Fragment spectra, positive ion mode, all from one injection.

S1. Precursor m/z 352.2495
(81.0700,36.1) (C6H9+)
(86.0964,28.9)
(93.0698,24.3) (C7H9+)
(95.0855,33.2) (C7H11+)
(105.0711,26.5) (C8H9+)
(107.0856,30.1) (C8H11+)
(109.1025,27.3)
(116.0707,68.1)
(119.0856,22.1) (C9H11+)
(121.1012,26.0) (C9H13+)
(135.1186,27.1)
(145.1013,26.0) (C11H13+)
(147.1169,28.3) (C11H15+)
(157.1011,32.3) (C12H13+)
(159.1189,22.2)
(211.1485,100.0)
(253.1943,24.2) (C19H25+ (loss of CH9NO4))
(271.2096,39.3)
(289.2153,87.9) (C19H29O2+ (loss of CH5NO2))
(312.1948,25.3)
(317.2171,31.9)
(335.2304,29.6)
Annotation: Best ion formula, uncertain: C20H34NO4+. Observed at 3.4 min.

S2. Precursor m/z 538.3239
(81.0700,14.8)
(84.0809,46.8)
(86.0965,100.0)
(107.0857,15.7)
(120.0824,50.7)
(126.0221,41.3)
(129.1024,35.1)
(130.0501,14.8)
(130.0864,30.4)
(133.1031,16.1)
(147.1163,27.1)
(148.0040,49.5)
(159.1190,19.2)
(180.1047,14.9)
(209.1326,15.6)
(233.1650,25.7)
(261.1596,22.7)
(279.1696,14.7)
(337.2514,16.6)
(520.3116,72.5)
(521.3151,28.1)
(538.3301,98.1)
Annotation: Losses from the precursor: H2O to 520.3116. Fragments with one fitting formula: 147.1163 C11H15+, 130.0501 C5H8NO3+, 107.0857 C8H11+, 86.0965 C5H12N+, 84.0809 C5H10N+, 81.0700 C6H9+. Possible markers: 86.0965 (leucine or isoleucine immonium), 84.0809 (lysine or pipecolate immonium). Observed at 3.5 min.

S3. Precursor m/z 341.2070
(69.0702,4.3) (C5H9+)
(86.0964,6.8) (C5H12N+)
(114.0551,40.6) (C5H8NO2+)
(126.0552,3.1)
(175.1144,4.4)
(182.1177,100.0) (C10H16NO2+)
(183.1211,11.6)
(295.2006,6.2) (C16H27N2O3+ (loss of CH2O2))
Annotation: Likely formula C17H28N2O5 ([M+H]+, ion C17H29N2O5+). Likely class: Carboxylic acids and derivatives. A better scan would help confirm this. Observed at 3.5 min.

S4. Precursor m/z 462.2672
(81.0699,14.4) (C6H9+)
(95.0854,11.2) (C7H11+)
(107.0855,14.4) (C8H11+)
(126.0220,100.0) (C2H8NO3S+)
(133.1013,11.0) (C10H13+)
(145.1012,12.7) (C11H13+)
(147.1168,11.4) (C11H15+)
(157.1010,10.5) (C12H13+)
(159.1167,21.5) (C12H15+)
(161.1322,11.2) (C12H17+)
(185.1325,12.3) (C14H17+)
(199.1482,25.0) (C15H19+)
(208.0637,29.6) (C7H14NO4S+)
(209.1324,29.3) (C16H17+)
(211.1483,10.6) (C16H19+)
(213.1638,19.7) (C16H21+)
(227.1430,23.9) (C16H19O+)
(227.1783,11.4) (C17H23+)
(319.2413,31.0) (C24H31+)
(337.2517,57.3) (C24H33O+)
(338.2555,16.7)
(462.2668,51.3) (C26H40NO4S+ precursor)
Annotation: Best ion formula, uncertain: C26H40NO4S+. Observed at 3.4 min.

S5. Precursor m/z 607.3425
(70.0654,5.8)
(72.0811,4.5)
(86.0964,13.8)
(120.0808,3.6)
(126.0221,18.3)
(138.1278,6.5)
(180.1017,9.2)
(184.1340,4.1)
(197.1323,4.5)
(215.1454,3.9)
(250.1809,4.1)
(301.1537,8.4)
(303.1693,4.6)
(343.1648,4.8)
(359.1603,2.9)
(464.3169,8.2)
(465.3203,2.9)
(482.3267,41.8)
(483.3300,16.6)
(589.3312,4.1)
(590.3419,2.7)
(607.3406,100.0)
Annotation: Fragments with one fitting formula: 138.1278 C9H16N+, 120.0808 C8H10N+, 86.0964 C5H12N+, 72.0811 C4H10N+, 70.0654 C4H8N+. Possible markers: 86.0964 (leucine or isoleucine immonium). Tentative formulas, best first: C32H51N2O7S+, score 0.11. Observed at 3.4 min.

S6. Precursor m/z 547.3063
(70.0654,19.6) (C4H8N+)
(72.0811,16.5) (C4H10N+)
(86.0965,48.0) (C5H12N+)
(95.0855,15.6) (C7H11+)
(107.0868,12.2)
(109.1015,14.8) (C8H13+)
(120.0823,11.6)
(126.0220,100.0) (C2H8NO3S+)
(145.1014,13.6) (C11H13+)
(147.1170,13.5) (C11H15+)
(159.1188,13.3)
(208.0638,16.9) (C7H14NO4S+)
(323.2365,12.7)
(387.2526,50.3) (C24H35O4+)
(388.2554,16.7)
(413.3057,19.6) (C24H45O3S+)
(431.3151,22.0)
(448.2511,17.3) (C25H38NO4S+ (loss of CH9NO4))
(476.2458,20.1) (C26H38NO5S+ (loss of H9NO3))
(494.2581,18.2) (C26H40NO6S+ (loss of 2 H2O + NH3))
(512.2682,63.9) (C26H42NO7S+ (loss of H2O + NH3))
(513.2706,26.8)
Annotation: Best ion formula, uncertain: C26H47N2O8S+. This ion alone may not settle the call. Observed at 3.4 min.

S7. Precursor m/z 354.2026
(69.0702,14.7) (C5H9+)
(70.0654,17.0) (C4H8N+)
(81.0700,13.9) (C6H9+)
(86.0965,29.1) (C5H12N+)
(93.0698,9.5) (C7H9+)
(95.0855,12.4) (C7H11+)
(107.0867,11.1) (C8H11+)
(109.1025,9.9)
(111.1169,7.5) (C8H15+)
(116.0707,77.5) (C5H10NO2+)
(121.1012,9.9) (C9H13+)
(133.1014,9.4) (C10H13+)
(135.1169,13.5) (C10H15+)
(145.1015,11.4) (C11H13+)
(147.1169,8.1) (C11H15+)
(157.1002,11.1) (C12H13+)
(159.1170,10.8) (C12H15+)
(183.1496,9.0) (C10H19N2O+)
(211.1445,100.0) (C11H19N2O2+)
(212.1479,13.5)
(229.1223,8.3) (C15H17O2+)
(312.1946,20.5)
Annotation: Likely formula C17H27N3O5 ([M+H]+, ion C17H28N3O5+). Observed at 3.4 min.

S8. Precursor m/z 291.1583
(91.0542,33.7) (C7H7+)
(95.0855,11.8) (C7H11+)
(97.0648,15.6) (C6H9O+)
(147.1168,13.4) (C11H15+)
(159.1169,13.3) (C12H15+)
(163.0753,12.5) (C10H11O2+)
(166.0863,100.0)
(169.1036,14.0)
(185.1328,13.8) (C14H17+)
(199.1515,12.3)
(200.2011,14.9)
(209.1326,13.1) (C16H17+ (loss of CH6O4))
(217.1586,12.4) (C15H21O+ (loss of C2H2O3))
(227.1429,78.0) (C16H19O+ (loss of CH2O2 + H2O))
(228.1502,15.2) (C16H20O+•)
(229.1586,36.3) (C16H21O+ (loss of CH2O3))
(245.1532,75.8) (C16H21O2+ (loss of CH2O2))
(246.1568,14.7)
(247.1690,30.7) (C16H23O2+ (loss of CO2))
(255.1374,12.5) (C17H19O2+ (loss of 2 H2O))
(273.1528,16.3)
(291.1585,83.6) (C17H23O4+ precursor)
Annotation: Likely formula C17H22O4 ([M+H]+, ion C17H23O4+). Observed at 3.4 min.

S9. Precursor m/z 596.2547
(107.0855,9.4) (C8H11+)
(126.0220,88.5) (C2H8NO3S+)
(159.1167,16.2) (C12H15+)
(185.1325,8.6) (C14H17+)
(199.1482,18.3) (C15H19+)
(208.0638,27.9) (C7H14NO4S+)
(209.1324,33.3) (C16H17+)
(211.1482,8.3) (C16H19+)
(213.1638,17.6) (C16H21+)
(227.1430,31.1) (C16H19O+)
(227.1781,12.7) (C17H23+)
(241.1949,8.5) (C18H25+)
(319.2412,38.7) (C24H31+)
(320.2446,10.8)
(337.2518,75.6) (C24H33O+)
(338.2551,20.9)
(344.1706,13.8)
(345.1757,23.2) (C13H29O10+)
(346.1787,15.7)
(462.2671,100.0) (C22H40NO9+)
(463.2704,35.2)
(480.2777,11.1) (C22H42NO10+)
Annotation: Tentatively 3-Sulfocholyltaurine, CC(CCC(=O)NCCS(=O)(=O)O)C1CCC2C3C(O)CC4CC(OS(=O)(=O)O)CCC4(C)C3CC(O)C12C or a related isomer (C26H45NO10S2, [M+H]+). Likely class: Steroids and steroid derivatives. Observed at 3.3 min.
Possible structures for C26H45NO10S2 [M+H]+ (probability): 3-Sulfocholyltaurine, CC(CCC(=O)NCCS(=O)(=O)O)C1CCC2C3C(O)CC4CC(OS(=O)(=O)O)CCC4(C)C3CC(O)C12C (0.40); CC(CCC(=O)NCCS(=O)(=O)O)C1CCC2C3C(OS(=O)(=O)O)CC4CC(O)CCC4(C)C3CC(O)C12C (0.13); CC(CCC(=O)NCCS(=O)(=O)O)C1CCC2C3C(OS(=O)(=O)O)C(O)C4CC(O)CCC4(C)C3CCC12C (0.06); something else (0.41)

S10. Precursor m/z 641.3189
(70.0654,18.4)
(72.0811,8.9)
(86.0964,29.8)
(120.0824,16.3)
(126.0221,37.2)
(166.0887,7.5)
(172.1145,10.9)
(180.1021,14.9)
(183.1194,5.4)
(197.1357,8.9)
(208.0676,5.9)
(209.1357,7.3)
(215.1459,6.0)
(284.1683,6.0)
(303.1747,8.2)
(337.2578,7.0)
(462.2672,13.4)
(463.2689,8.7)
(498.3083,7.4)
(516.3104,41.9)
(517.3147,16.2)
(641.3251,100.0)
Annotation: Fragments with one fitting formula: 86.0964 C5H12N+, 72.0811 C4H10N+, 70.0654 C4H8N+. Possible markers: 86.0964 (leucine or isoleucine immonium), 70.0654 (proline immonium). Observed at 3.4 min.

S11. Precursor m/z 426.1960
(86.0964,4.5) (C5H12N+)
(97.1012,4.9) (C7H13+)
(109.1012,3.7)
(121.1011,3.7)
(125.0962,4.9) (C8H13O+)
(126.0220,12.9) (C2H8NO3S+)
(149.0962,8.0) (C10H13O+)
(165.0910,100.0) (C10H13O2+)
(166.0948,9.7)
(177.0909,8.6) (C11H13O2+)
(189.0912,6.2) (C12H13O2+)
(191.1068,3.4)
(203.1068,19.2) (C13H15O2+)
(205.1224,7.4) (C13H17O2+)
(208.0638,7.4) (C7H14NO4S+)
(255.1741,3.6)
(273.1481,4.0) (C17H21O3+)
(273.1843,5.5) (C18H25O2+)
(283.1686,14.9) (C19H23O2+)
(301.1790,23.9) (C19H25O3+)
(302.1820,4.6)
(426.1939,9.8) (C21H32NO6S+ precursor)
Annotation: Likely formula C21H31NO6S ([M+H]+, ion C21H32NO6S+). Observed at 3.3 min.

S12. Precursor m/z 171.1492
(55.0551,9.6) (C4H7+)
(67.0551,4.3) (C5H7+)
(71.0863,4.1) (C5H11+)
(72.0446,51.9) (C3H6NO+ (loss of C6H13N))
(83.0856,14.0) (C6H11+ (loss of C3H8N2O))
(86.0974,4.3) (C5H12N+ (loss of C4H7NO))
(89.0709,87.1) (C3H9N2O+ (loss of C6H10))
(107.0868,4.3)
(109.1027,4.6)
(122.0196,10.5)
(130.9681,5.4)
(132.0053,4.2)
(148.9777,13.0)
(150.0142,24.6)
(171.1492,100.0) (C9H19N2O+ precursor)
Annotation: [M+H]+ of C9H18N2O; best candidate, uncertain: 3-Cyclohexyl-1,1-dimethylurea, CN(C)C(=O)NC1CCCCC1. Observed at 3.5 min.
Possible structures for C9H18N2O [M+H]+ (probability): 3-Cyclohexyl-1,1-dimethylurea, CN(C)C(=O)NC1CCCCC1 (0.62); something else (0.38)

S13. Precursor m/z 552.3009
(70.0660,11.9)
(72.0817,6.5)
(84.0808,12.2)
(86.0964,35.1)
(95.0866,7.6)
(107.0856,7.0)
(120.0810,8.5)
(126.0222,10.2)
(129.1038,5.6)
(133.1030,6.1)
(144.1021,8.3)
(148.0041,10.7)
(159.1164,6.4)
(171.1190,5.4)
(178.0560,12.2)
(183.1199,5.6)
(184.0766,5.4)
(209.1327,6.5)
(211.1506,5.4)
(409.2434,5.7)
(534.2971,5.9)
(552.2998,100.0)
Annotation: Fragments with one fitting formula: 159.1164 C12H15+, 120.0810 C8H10N+, 107.0856 C8H11+, 95.0866 C7H11+, 86.0964 C5H12N+, 84.0808 C5H10N+, 72.0817 C4H10N+, 70.0660 C4H8N+. Possible markers: 120.0810 (phenylalanine immonium), 86.0964 (leucine or isoleucine immonium), 84.0808 (lysine or pipecolate immonium). Observed at 3.4 min.

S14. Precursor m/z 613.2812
(107.0855,4.7) (C8H11+)
(126.0220,47.8) (C2H8NO3S+)
(159.1167,8.5) (C12H15+)
(199.1483,9.7) (C15H19+)
(208.0638,16.5) (C7H14NO4S+)
(209.1325,19.7)
(213.1639,9.9) (C16H21+)
(227.1431,17.9) (C16H19O+)
(227.1783,8.5) (C17H23+)
(241.1946,5.3) (C18H25+)
(319.2414,26.7)
(320.2449,7.3)
(337.2519,52.7)
(338.2551,15.9)
(462.2672,100.0) (C22H40NO9+)
(463.2705,32.5)
(464.2688,7.0)
(480.2780,35.5)
(481.2814,10.6)
(498.2885,18.0) (C23H48NO6S2+)
(499.2919,6.0)
(516.2991,5.9) (C26H46NO7S+ (loss of H3NO3S))
Annotation: Tentatively 3-Sulfocholyltaurine, CC(CCC(=O)NCCS(=O)(=O)O)C1CCC2C3C(O)CC4CC(OS(=O)(=O)O)CCC4(C)C3CC(O)C12C or a related isomer (C26H45NO10S2, [M+NH4]+). Likely class: Steroids and steroid derivatives. Observed at 3.4 min.
Possible structures for C26H45NO10S2 [M+NH4]+ (probability): 3-Sulfocholyltaurine, CC(CCC(=O)NCCS(=O)(=O)O)C1CCC2C3C(O)CC4CC(OS(=O)(=O)O)CCC4(C)C3CC(O)C12C (0.28); CC(CCC(=O)NCCS(=O)(=O)O)C1CCC2C3C(OS(=O)(=O)O)CC4CC(O)CCC4(C)C3CC(O)C12C (0.14); CC(CCC(=O)NCCS(=O)(=O)O)C1CCC2C3C(O)CC4CC(O)CCC4(C)C3CC(OS(=O)(=O)O)C12C (in silico) (0.03); something else (0.55)

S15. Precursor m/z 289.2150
(81.0700,12.2) (C6H9+)
(93.0698,16.4) (C7H9+)
(95.0856,15.2) (C7H11+)
(105.0699,13.7) (C8H9+)
(111.1181,8.9)
(119.0858,12.7) (C9H11+)
(131.0857,8.5) (C10H11+)
(133.1014,10.2) (C10H13+)
(145.1032,13.2)
(147.1170,22.4) (C11H15+)
(159.1168,10.7) (C12H15+)
(166.0862,100.0)
(189.1275,33.2) (C13H17O+)
(199.1483,10.4) (C15H19+ (loss of C4H10O2))
(201.1275,21.2) (C14H17O+ (loss of C5H12O))
(207.1381,17.7) (C13H19O2+ (loss of C6H10))
(227.1431,40.8) (C16H19O+ (loss of C3H10O))
(229.1945,10.1) (C17H25+ (loss of C2H4O2))
(245.1532,40.3) (C16H21O2+ (loss of C3H8))
(253.1945,11.8) (C19H25+ (loss of 2 H2O))
(271.2053,16.4) (C19H27O+ (loss of H2O))
(273.1527,9.2)
Annotation: Best ion formula, uncertain: C19H29O2+. A better scan would help confirm this. Observed at 3.4 min.

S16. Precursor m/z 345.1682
(95.0855,11.9) (C7H11+)
(107.0855,18.9) (C8H11+)
(109.1013,12.0) (C8H13+)
(159.0805,13.9) (C11H11O+)
(161.0596,13.1) (C10H9O2+)
(201.0913,94.8) (C13H13O2+)
(202.0946,15.5)
(209.1326,11.0) (C16H17+)
(211.1118,24.4) (C15H15O+)
(227.1068,14.1) (C15H15O2+)
(249.1635,13.6) (C19H21+ (loss of CH4O5))
(265.1580,9.8) (C19H21O+ (loss of CH4O4))
(267.1738,100.0) (C19H23O+ (loss of CH2O4))
(268.1772,11.0)
(283.1688,28.0) (C19H23O2+ (loss of CH2O3))
(285.1842,47.4)
(301.1787,13.8) (C19H25O3+ (loss of CO2))
(303.1945,18.6)
(313.1786,18.0)
(329.1744,60.8)
(330.1768,16.5)
(331.1898,46.9)
Annotation: Best ion formula, uncertain: C20H25O5+. Observed at 3.4 min.

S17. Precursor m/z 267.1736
(69.0695,4.4) (C5H9+)
(81.0700,8.2) (C6H9+)
(95.0855,6.8) (C7H11+)
(107.0491,15.0) (C7H7O+)
(119.0856,4.5) (C9H11+)
(147.0802,5.0) (C10H11O+)
(167.0857,6.6) (C13H11+)
(169.1010,11.6) (C13H13+ (loss of C6H10O))
(173.0964,8.9) (C12H13O+ (loss of C7H10))
(181.1015,4.5) (C14H13+ (loss of C5H10O))
(183.1171,5.7) (C14H15+ (loss of C5H8O))
(187.1119,11.4) (C13H15O+ (loss of C6H8))
(193.1009,5.3) (C15H13+ (loss of C4H10O))
(197.0967,5.5) (C14H13O+ (loss of C5H10))
(207.1169,5.5) (C16H15+ (loss of C3H8O))
(209.1326,20.9) (C16H17+ (loss of C3H6O))
(210.1381,5.7)
(211.1118,100.0) (C15H15O+ (loss of C4H8))
(212.1152,18.0)
(225.1267,5.9) (C16H17O+ (loss of C3H6))
(249.1641,13.5) (C19H21+ (loss of H2O))
(267.1743,35.9) (C19H23O+ precursor)
Annotation: Likely Methyltrienolone, CC1(O)CCC2C3CCC4=CC(=O)CCC4=C3C=CC21C or a close isomer (C19H24O2, [M+H-H2O]+). Observed at 3.3 min.
Possible structures for C19H24O2 [M+H-H2O]+ (probability): Methyltrienolone, CC1(O)CCC2C3CCC4=CC(=O)CCC4=C3C=CC21C (0.48); CC12CCC(O)CC1=CC=C1C2=CCC2(C)C(=O)CCC12 (0.10); something else (0.42)

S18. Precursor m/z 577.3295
(70.0655,5.9) (C4H8N+)
(72.0810,5.1) (C4H10N+)
(86.0965,32.3) (C5H12N+)
(89.0598,8.8)
(93.0698,5.6) (C7H9+)
(107.0853,5.8) (C8H11+)
(120.0807,5.7) (C8H10N+)
(126.0220,33.1) (C2H8NO3S+)
(133.0877,6.1)
(159.1188,6.5)
(199.1491,6.5) (C15H19+)
(208.0637,7.0) (C7H14NO4S+)
(209.1326,5.5)
(217.1585,8.6) (C15H21O+)
(227.1433,5.4) (C16H19O+)
(319.2419,5.7)
(337.2520,16.2)
(452.3156,32.2) (C29H42NO3+)
(453.3200,13.1)
(462.2669,16.5)
(463.2726,5.3)
(577.3302,100.0) (C31H49N2O6S+ precursor)
Annotation: Best ion formula, uncertain: C31H49N2O6S+. Likely class: Steroids and steroid derivatives. Observed at 3.5 min.

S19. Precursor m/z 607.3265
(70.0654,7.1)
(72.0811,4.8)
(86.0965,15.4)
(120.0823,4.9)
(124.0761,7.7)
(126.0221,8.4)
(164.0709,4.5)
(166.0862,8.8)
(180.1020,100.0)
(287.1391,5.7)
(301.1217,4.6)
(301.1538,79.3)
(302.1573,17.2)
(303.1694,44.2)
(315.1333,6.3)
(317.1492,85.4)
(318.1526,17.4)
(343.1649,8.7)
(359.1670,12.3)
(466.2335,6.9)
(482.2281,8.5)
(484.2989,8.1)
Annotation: Fragments with one fitting formula: 86.0965 C5H12N+, 70.0654 C4H8N+. Possible markers: 86.0965 (leucine or isoleucine immonium). Observed at 3.5 min.

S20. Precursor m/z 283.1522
(69.0703,8.4) (C5H9+)
(81.0700,12.0) (C6H9+)
(93.0709,8.1) (C7H9+)
(95.0854,8.4) (C7H11+)
(107.0492,31.7) (C7H7O+)
(109.1026,8.9)
(133.0650,11.3) (C9H9O+)
(149.0981,8.1)
(151.0390,83.5) (C8H7O3+)
(152.0423,8.6)
(161.0964,10.8) (C11H13O+)
(171.0829,23.4)
(183.1198,8.4)
(193.0862,72.2) (C11H13O3+ (loss of C4H10O2))
(194.0901,9.9)
(205.0860,100.0) (C12H13O3+ (loss of C3H10O2))
(206.0895,14.9)
(234.1490,8.5)
(239.1797,17.5)
(247.1322,51.0) (C15H19O3+ (loss of 2 H2O))
(248.1401,11.3) (C15H20O3+•)
(267.1778,8.9)
Annotation: Likely formula C15H22O5 ([M+H]+, ion C15H23O5+). Observed at 3.4 min.

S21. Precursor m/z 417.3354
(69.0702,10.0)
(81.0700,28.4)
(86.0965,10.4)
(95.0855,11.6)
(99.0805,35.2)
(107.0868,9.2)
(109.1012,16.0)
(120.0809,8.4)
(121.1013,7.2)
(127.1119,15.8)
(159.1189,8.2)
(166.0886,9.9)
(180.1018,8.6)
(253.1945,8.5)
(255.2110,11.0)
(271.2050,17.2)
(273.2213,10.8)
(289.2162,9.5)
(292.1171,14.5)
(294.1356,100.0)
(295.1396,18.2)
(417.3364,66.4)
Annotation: Fragments with one fitting formula: 121.1013 C9H13+, 120.0809 C8H10N+, 109.1012 C8H13+, 95.0855 C7H11+, 86.0965 C5H12N+, 81.0700 C6H9+, 69.0702 C5H9+. Observed at 3.5 min.

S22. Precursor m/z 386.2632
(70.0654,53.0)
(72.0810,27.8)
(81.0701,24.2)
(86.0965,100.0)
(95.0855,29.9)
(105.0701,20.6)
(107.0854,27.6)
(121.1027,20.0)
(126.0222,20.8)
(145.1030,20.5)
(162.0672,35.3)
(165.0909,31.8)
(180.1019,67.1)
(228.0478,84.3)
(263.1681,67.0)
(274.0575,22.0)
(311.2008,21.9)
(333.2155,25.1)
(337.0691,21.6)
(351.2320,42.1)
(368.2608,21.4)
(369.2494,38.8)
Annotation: Fragments with one fitting formula: 107.0854 C8H11+, 105.0701 C8H9+, 95.0855 C7H11+, 86.0965 C5H12N+, 81.0701 C6H9+, 72.0810 C4H10N+, 70.0654 C4H8N+. Possible markers: 86.0965 (leucine or isoleucine immonium), 70.0654 (proline immonium). Observed at 3.4 min.

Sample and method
Source: Mus musculus
Instrument: Q-Exactive
Preparation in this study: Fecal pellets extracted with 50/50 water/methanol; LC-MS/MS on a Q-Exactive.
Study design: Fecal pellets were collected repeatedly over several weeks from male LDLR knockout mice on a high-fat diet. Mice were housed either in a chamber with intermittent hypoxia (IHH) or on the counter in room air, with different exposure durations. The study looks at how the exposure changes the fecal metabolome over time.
Cage: 6
Material: feces
Setting: In chamber
Latitude and longitude as deposited: 32.84 N, 117.26 W
Extract: 50/50 water/methanol
Treatment: intermittent hypoxia (IHH)
Genotype: LDLR knockout
Time: collection 7
Dose: 6 weeks
Medium: high-fat diet
Data set: Mouse Fecal Metabolites
Keywords: Mouse, Fecal, Feces
